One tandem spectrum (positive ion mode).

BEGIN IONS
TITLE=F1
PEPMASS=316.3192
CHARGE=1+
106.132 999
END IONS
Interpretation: Best ion formula, uncertain: C19H42NO2+. This scan alone may not settle the call. Some main peaks are unassigned, so the spectrum may be mixed. Retention 669 s.

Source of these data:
Organism or sample type: Homo sapiens
Mass spectrometer: LTQ Orbitrap Velos (Thermo Scientific)
Material: maternal plasma
Project: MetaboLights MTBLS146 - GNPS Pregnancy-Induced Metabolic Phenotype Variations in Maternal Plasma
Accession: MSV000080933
